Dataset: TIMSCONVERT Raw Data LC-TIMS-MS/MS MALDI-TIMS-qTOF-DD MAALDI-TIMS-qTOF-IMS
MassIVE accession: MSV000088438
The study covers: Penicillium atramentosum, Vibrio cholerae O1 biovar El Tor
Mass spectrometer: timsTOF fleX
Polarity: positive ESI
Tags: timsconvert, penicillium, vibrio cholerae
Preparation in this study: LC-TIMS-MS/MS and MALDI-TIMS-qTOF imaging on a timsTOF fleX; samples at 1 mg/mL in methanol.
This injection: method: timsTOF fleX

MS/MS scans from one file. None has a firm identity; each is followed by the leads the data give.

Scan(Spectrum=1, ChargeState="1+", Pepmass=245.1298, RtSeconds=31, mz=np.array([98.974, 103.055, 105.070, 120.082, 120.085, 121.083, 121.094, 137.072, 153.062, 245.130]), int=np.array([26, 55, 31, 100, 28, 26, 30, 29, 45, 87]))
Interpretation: Tentative composition C14H17N2O2+.

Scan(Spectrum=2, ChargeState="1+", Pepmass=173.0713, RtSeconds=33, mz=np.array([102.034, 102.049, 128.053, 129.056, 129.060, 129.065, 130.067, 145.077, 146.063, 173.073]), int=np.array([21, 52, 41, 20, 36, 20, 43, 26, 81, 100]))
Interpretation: Tentative composition C10H9N2O+. This spectrum alone may not be enough to confirm it. Some main peaks are unassigned, so the spectrum may be mixed.

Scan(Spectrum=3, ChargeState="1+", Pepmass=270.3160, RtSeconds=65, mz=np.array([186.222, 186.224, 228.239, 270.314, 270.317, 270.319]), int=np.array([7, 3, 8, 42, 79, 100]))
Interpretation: Tentative composition C18H40N+.

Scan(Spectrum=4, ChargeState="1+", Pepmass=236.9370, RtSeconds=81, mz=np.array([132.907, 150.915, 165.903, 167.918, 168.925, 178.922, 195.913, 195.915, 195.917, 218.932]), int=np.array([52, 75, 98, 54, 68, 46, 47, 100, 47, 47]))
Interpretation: Reads as inorganic or metal-containing ion.

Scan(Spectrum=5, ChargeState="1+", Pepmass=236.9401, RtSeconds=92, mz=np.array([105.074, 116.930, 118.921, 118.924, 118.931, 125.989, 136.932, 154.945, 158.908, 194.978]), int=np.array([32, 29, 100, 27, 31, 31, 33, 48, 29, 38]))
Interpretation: Reads as inorganic or metal-containing ion.

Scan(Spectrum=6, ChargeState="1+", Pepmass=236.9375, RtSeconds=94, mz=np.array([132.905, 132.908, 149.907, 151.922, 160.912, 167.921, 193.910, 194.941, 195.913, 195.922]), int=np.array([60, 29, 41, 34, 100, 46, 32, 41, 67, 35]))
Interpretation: Reads as inorganic or metal-containing ion.

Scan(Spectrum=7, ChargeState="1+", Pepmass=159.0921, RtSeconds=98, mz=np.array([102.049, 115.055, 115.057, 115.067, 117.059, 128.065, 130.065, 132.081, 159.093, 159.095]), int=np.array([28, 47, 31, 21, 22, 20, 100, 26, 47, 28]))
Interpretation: [M+H]+ of C10H10N2; best candidate, uncertain: 1,5-Naphthalenediamine, Nc1cccc2c(N)cccc12.

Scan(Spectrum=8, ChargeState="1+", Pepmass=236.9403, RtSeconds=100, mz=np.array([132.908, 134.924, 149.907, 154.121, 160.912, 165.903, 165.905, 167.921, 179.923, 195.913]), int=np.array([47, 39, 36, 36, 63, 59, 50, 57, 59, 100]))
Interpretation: Reads as inorganic or metal-containing ion.

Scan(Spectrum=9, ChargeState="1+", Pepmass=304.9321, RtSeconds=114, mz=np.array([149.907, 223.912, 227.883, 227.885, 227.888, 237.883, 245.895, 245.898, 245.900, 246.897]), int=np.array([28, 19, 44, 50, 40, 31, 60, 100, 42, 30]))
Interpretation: Reads as inorganic or metal-containing ion.

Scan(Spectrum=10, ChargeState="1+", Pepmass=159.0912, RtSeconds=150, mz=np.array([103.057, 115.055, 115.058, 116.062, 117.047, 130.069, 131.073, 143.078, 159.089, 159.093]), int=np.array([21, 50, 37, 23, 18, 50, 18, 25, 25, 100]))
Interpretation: Tentative composition C10H11N2+. A better scan would help confirm this.

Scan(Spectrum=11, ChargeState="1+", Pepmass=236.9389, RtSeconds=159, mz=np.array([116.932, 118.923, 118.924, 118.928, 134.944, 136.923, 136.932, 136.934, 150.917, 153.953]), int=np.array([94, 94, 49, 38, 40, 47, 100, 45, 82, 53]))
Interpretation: Reads as inorganic or metal-containing ion.

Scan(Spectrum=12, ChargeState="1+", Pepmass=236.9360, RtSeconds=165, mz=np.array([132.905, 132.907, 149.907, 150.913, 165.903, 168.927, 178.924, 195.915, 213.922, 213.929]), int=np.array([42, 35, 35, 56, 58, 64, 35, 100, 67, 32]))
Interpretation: Reads as inorganic or metal-containing ion.

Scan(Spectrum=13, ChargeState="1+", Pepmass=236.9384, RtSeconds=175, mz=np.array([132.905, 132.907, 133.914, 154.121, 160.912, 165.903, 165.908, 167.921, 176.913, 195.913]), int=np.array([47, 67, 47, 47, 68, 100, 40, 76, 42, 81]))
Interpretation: Reads as inorganic or metal-containing ion.

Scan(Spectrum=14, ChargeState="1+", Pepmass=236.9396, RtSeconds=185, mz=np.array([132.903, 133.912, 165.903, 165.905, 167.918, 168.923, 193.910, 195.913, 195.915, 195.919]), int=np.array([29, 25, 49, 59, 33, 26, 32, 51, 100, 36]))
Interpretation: Reads as inorganic or metal-containing ion.

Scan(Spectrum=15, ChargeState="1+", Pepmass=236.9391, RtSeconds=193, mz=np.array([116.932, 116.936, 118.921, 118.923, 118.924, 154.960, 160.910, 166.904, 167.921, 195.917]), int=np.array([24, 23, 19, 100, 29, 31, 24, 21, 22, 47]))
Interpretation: Reads as inorganic or metal-containing ion.
